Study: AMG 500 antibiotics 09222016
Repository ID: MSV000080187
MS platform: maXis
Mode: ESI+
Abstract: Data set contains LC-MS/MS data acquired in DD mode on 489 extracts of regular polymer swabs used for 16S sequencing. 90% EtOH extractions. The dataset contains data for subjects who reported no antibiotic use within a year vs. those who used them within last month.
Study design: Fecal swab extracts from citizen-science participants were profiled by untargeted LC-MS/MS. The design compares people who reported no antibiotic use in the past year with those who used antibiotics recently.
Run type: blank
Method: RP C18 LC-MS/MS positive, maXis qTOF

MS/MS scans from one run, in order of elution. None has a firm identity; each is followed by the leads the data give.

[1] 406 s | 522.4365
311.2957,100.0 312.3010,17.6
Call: Ion formula C28H60NO7+; adduct and structure open. Some main peaks are unassigned, so the spectrum may be mixed.

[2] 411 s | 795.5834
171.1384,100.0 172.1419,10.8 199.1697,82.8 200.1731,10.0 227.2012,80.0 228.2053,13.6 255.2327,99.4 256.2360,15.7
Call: Tentative composition C42H83O13+. (p = 0.58).
Assigned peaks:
  171.1384 C10H19O2+
  199.1697 C12H23O2+
  227.2012 C14H27O2+
  255.2327 C16H31O2+
Structure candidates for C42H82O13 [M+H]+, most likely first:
  CCCCCCCCCCCCCC(=O)OCCOCCOCCOCCOCCOCCOCCOCCOCCOCCOC(=O)CCCCCCC (in silico) 22%
  none of these 78%

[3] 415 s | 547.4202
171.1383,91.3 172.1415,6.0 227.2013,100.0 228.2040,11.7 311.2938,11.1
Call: Tentatively CCCCCCCCCCCC(=O)OCCOCCOCCOCCOCCOC(=O)CCCCCCC or a related isomer (C30H58O8, [M+H]+). Likely class: Glycerolipids. (p = 0.70).
Assigned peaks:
  171.1383 C10H19O2+
  227.2013 C14H27O2+
  311.2938 C20H39O2+
Structure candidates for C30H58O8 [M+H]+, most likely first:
  CCCCCCCCCCCC(=O)OCCOCCOCCOCCOCCOC(=O)CCCCCCC 70%
  CCCCCCCCCCCC(=O)OCCOCCOCCOCCOCCOC(=O)C(CC)CCCC 8%
  none of these 22%

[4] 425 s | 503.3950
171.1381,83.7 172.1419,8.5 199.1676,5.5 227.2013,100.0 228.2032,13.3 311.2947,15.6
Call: Tentatively CCCCCCCCCCCC(=O)OCCOCCOCCOCCOC(=O)CCCCCCC or a related isomer (C28H54O7, [M+H]+). (p = 0.67).
Assigned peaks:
  171.1381 C10H19O2+
  227.2013 C14H27O2+
  311.2947 C20H39O2+
Structure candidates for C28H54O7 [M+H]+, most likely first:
  CCCCCCCCCCCC(=O)OCCOCCOCCOCCOC(=O)CCCCCCC 67%
  none of these 33%

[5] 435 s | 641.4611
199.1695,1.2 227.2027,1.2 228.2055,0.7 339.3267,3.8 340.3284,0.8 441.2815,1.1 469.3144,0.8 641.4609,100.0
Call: Tentatively CCCCCCCCCCCC(=O)OCCOCCOCCOCCOCCOCCOC(=O)CCCCCCCCC or a related isomer (C34H66O9, [M+Na]+). (p = 0.63).
Assigned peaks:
  199.1695 C12H23O2+
  339.3267 C22H43O2+
  441.2815 C22H42NaO7+
  469.3144 C24H46NaO7+
  641.4609 precursor
Structure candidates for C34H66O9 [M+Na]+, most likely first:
  CCCCCCCCCCCC(=O)OCCOCCOCCOCCOCCOCCOC(=O)CCCCCCCCC 63%
  none of these 37%

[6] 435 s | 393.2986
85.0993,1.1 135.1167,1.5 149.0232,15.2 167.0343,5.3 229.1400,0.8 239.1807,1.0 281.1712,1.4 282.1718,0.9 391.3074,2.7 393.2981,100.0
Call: Tentative composition C22H42NaO4+. A better scan would help confirm this.

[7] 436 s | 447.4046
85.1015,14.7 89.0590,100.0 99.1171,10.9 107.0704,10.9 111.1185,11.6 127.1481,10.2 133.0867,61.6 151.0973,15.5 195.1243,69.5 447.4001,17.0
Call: Tentatively 2-[2-[2-(2-octadecoxyethoxy)ethoxy]ethoxy]ethanol, CCCCCCCCCCCCCCCCCCOCCOCCOCCOCCO or a related isomer (C26H54O5, [M+H]+). (p = 0.51).
Assigned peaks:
  85.1015 C6H13+
  99.1171 C7H15+
  107.0704 C4H11O3+
  127.1481 C9H19+
  151.0973 C6H15O4+
  447.4001 precursor
Structure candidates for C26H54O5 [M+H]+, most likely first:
  2-[2-[2-(2-octadecoxyethoxy)ethoxy]ethoxy]ethanol, CCCCCCCCCCCCCCCCCCOCCOCCOCCOCCO 47%
  none of these 53%

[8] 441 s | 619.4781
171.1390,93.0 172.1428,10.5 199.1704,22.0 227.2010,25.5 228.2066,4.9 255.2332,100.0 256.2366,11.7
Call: Tentative composition C34H67O9+. Another ion of the same compound would help confirm this. (p = 0.63).
Assigned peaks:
  171.1390 C10H19O2+
  199.1704 C12H23O2+
  227.2010 C14H27O2+
  255.2332 C16H31O2+

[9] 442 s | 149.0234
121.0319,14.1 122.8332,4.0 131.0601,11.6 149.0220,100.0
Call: Ion formula C8H5O3+; adduct and structure open.

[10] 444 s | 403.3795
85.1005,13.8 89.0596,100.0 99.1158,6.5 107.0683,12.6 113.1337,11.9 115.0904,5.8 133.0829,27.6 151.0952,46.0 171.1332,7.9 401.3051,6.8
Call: Ion C24H51O4+, likely [M+H]+ of C24H50O4; structure open. A better scan would help confirm this. (p = 0.83).
Assigned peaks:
  85.1005 C6H13+
  99.1158 C7H15+
Structure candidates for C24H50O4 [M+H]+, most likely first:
  2-[2-(2-octadecoxyethoxy)ethoxy]ethanol, CCCCCCCCCCCCCCCCCCOCCOCCOCCO 31%
  none of these 69%

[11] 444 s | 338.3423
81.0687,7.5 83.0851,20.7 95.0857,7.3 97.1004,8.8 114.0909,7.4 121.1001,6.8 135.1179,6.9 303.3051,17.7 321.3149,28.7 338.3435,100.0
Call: A weak lead: FA 22:1 amide, C22H43NO, [M+H]+. (p = 0.50).
Assigned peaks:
  83.0851 C6H11+
  95.0857 C7H11+
  97.1004 C7H13+
  114.0909 C6H12NO+
  121.1001 C9H13+
  303.3051 C22H39+
  321.3149 C22H41O+
  338.3435 precursor

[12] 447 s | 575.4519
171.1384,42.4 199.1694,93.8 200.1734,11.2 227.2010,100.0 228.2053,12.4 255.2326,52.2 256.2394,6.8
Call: Tentative composition C32H63O8+. (p = 0.64).
Assigned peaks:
  171.1384 C10H19O2+
  199.1694 C12H23O2+
  227.2010 C14H27O2+
  255.2326 C16H31O2+
Structure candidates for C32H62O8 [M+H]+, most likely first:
  CCCCCCCCCCCCCC(=O)OCCOCCOCCOCCOCCOC(=O)CCCCCCC (in silico) 16%
  none of these 84%

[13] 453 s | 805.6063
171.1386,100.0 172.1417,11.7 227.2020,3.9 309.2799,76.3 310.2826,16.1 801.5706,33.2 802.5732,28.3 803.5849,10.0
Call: Tentative composition C44H85O12+. (p = 0.58).
Assigned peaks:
  171.1386 C10H19O2+
  309.2799 C20H37O2+

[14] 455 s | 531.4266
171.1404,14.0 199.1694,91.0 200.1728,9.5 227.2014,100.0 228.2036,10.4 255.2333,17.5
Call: Tentative composition C30H59O7+. (p = 0.59).
Assigned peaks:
  199.1694 C12H23O2+
  227.2014 C14H27O2+
  255.2333 C16H31O2+
Structure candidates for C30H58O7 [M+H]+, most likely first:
  CCCCCCCCCCCC(=O)OCCOCCOCCOCCOC(=O)CCCCCCCCC 48%
  none of these 52%

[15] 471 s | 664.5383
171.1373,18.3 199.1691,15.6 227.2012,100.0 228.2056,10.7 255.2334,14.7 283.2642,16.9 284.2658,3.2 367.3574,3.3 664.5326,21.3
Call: Tentatively CCCCCCCCCCCCCCCC(=O)OCCOCCOCCOCCOCCOCCOC(=O)CCCCCCC or a related isomer (C36H70O9, [M+NH4]+). Likely class: Fatty Acyls. (p = 0.52).
Assigned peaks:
  171.1373 C10H19O2+
  199.1691 C12H23O2+
  227.2012 C14H27O2+
  283.2642 C18H35O2+
  664.5326 precursor
Structure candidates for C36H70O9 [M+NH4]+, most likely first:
  CCCCCCCCCCCCCCCC(=O)OCCOCCOCCOCCOCCOCCOC(=O)CCCCCCC 29%
  CCCCCCCCCCCC(=O)OCCOCCOCCOCCOCCOCCOC(=O)CCCCCCCCCCC 28%
  CCCCCCCCCCCCCC(=O)OCCOCCOCCOCCOCCOCCOC(=O)CCCCCCCCC (in silico) 4%
  none of these 39%

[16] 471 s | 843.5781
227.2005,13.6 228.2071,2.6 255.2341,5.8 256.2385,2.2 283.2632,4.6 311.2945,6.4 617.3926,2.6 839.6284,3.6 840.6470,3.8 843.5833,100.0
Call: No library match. No confident formula.

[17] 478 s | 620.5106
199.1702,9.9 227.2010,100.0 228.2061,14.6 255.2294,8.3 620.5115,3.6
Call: Tentatively CCCCCCCCCCCC(=O)OCCOCCOCCOCCOCCOC(=O)CCCCCCCCCCC or a related isomer (C34H66O8, [M+NH4]+). Likely class: Fatty Acyls. (p = 0.57).
Assigned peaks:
  199.1702 C12H23O2+
  227.2010 C14H27O2+
  620.5115 precursor
Structure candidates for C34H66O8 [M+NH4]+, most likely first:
  CCCCCCCCCCCC(=O)OCCOCCOCCOCCOCCOC(=O)CCCCCCCCCCC 57%
  none of these 43%

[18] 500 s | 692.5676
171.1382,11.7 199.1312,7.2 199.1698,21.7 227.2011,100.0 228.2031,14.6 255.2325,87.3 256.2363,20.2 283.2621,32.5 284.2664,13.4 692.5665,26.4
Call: Ion C38H78NO9+, likely [M+NH4]+ of C38H74O9; structure open. (p = 0.89).
Assigned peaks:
  171.1382 C10H19O2+
  199.1698 C12H23O2+
  227.2011 C14H27O2+
  255.2325 C16H31O2+
  283.2621 C18H35O2+
  692.5665 precursor
Structure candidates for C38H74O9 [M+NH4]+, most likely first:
  CCCCCCCCCCCCCC(=O)OCCOCCOCCOCCOCCOCCOC(=O)CCCCCCCCCCC (in silico) 22%
  none of these 78%

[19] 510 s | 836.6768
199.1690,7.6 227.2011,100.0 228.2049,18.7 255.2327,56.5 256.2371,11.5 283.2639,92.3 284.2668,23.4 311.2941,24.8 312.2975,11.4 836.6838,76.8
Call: Tentatively CCCCCCCCCCCCCCCCCC(=O)OCCOCCOCCOCCOCCOCCOCCOCCOC(=O)CCCCCCCCCCC or a related isomer (C46H90O11, [M+NH4]+). (p = 0.51).
Assigned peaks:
  199.1690 C12H23O2+
  227.2011 C14H27O2+
  255.2327 C16H31O2+
  283.2639 C18H35O2+
  311.2941 C20H39O2+
  836.6838 precursor
Structure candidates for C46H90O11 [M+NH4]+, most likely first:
  CCCCCCCCCCCCCCCCCC(=O)OCCOCCOCCOCCOCCOCCOCCOCCOC(=O)CCCCCCCCCCC 51%
  none of these 49%

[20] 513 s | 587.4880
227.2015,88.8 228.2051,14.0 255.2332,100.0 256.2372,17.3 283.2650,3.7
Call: Tentative composition C34H67O7+. (p = 0.90).
Assigned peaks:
  227.2015 C14H27O2+
  255.2332 C16H31O2+

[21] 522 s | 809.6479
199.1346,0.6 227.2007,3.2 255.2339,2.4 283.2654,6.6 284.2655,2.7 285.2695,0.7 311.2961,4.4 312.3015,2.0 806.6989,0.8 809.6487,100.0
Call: Tentative composition C46H90NaO9+. Another ion of the same compound would help confirm this.

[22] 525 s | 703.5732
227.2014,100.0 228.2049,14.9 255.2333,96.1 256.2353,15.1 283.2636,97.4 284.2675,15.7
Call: Likely CCCCCCCCCCCCCCCC(=O)OCCOCCOCCOCCOCCOCCOC(=O)CCCCCCCCCCC or a close isomer (C40H78O9, [M+H]+). (p = 0.72).
Assigned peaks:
  227.2014 C14H27O2+
  255.2333 C16H31O2+
  283.2636 C18H35O2+

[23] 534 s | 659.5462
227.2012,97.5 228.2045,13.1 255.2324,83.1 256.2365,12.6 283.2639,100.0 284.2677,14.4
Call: Tentative composition C38H75O8+. Another ion of the same compound would help confirm this. (p = 0.76).
Assigned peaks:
  227.2012 C14H27O2+
  255.2324 C16H31O2+
  283.2639 C18H35O2+

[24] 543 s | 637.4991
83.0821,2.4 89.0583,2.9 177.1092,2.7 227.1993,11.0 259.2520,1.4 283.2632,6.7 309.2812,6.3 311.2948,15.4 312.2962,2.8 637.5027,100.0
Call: A weak lead: HexCer 27:0;O3, C33H65NO9, [M+NH4]+. A better scan would help confirm this. (p = 0.69).
Assigned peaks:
  227.1993 C14H27O2+
  283.2632 C18H35O2+
  311.2948 C20H39O2+
  637.5027 precursor

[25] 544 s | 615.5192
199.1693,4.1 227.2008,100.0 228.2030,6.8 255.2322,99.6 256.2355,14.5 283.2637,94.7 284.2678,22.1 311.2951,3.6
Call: Tentative composition C36H71O7+. (p = 0.60).
Assigned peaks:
  199.1693 C12H23O2+
  227.2008 C14H27O2+
  255.2322 C16H31O2+
  283.2637 C18H35O2+
Structure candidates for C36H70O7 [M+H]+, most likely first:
  CCCCCCCCCCCCCCCC(=O)OCCOCCOCCOCCOC(=O)CCCCCCCCCCC 43%
  none of these 57%

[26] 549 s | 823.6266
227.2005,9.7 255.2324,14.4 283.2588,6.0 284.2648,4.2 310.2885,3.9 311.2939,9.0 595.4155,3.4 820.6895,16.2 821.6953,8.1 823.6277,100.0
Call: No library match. No confident formula.

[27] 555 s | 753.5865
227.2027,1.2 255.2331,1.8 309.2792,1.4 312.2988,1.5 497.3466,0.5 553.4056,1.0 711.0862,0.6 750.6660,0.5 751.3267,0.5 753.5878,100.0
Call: Tentative composition C44H81O9+. A better scan would help confirm this.

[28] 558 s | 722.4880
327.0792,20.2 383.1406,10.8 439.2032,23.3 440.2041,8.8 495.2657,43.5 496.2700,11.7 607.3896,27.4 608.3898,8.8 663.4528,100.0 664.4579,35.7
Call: Tentative composition C44H69NO5P+. (p = 0.58).
Assigned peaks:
  439.2032 C26H32O4P+
  495.2657 C30H40O4P+
  607.3896 C38H56O4P+
  608.3898 C37H55NO4P+
  663.4528 C42H64O4P+

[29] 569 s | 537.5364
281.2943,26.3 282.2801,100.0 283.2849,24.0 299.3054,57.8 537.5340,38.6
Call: Tentatively N-[2-(hexadecanoylamino)ethyl]hexadecanamide, CCCCCCCCCCCCCCCC(=O)NCCNC(=O)CCCCCCCCCCCCCCC or a related isomer (C34H68N2O2, [M+H]+). Likely class: Fatty Acyls. (p = 0.67).
Assigned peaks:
  281.2943 C18H37N2+
  282.2801 C18H36NO+
  299.3054 C18H39N2O+
  537.5340 precursor
Structure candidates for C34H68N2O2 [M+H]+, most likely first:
  N-[2-(hexadecanoylamino)ethyl]hexadecanamide, CCCCCCCCCCCCCCCC(=O)NCCNC(=O)CCCCCCCCCCCCCCC 67%
  none of these 33%

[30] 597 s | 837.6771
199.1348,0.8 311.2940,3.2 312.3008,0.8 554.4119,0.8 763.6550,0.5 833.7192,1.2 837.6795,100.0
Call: Tentative composition C48H94NaO9+. Another ion of the same compound would help confirm this. (p = 0.73).
Assigned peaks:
  311.2940 C20H39O2+
  837.6795 precursor

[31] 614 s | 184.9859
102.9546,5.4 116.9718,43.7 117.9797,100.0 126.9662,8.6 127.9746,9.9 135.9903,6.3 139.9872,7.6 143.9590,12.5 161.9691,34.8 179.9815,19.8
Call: Reads as inorganic or metal-containing ion. (p = 0.80)

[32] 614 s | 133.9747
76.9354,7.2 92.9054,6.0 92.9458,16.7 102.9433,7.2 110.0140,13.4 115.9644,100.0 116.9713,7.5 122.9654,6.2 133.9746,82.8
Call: Reads as inorganic or metal-containing ion. (p = 0.80)

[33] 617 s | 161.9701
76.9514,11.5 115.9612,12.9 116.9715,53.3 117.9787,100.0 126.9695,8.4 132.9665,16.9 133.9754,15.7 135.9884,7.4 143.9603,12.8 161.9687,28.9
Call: Reads as inorganic or metal-containing ion. (p = 0.80)

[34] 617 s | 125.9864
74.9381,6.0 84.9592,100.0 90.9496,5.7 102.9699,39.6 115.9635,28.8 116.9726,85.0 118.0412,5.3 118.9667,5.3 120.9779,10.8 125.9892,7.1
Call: Reads as inorganic or metal-containing ion. (p = 0.80)
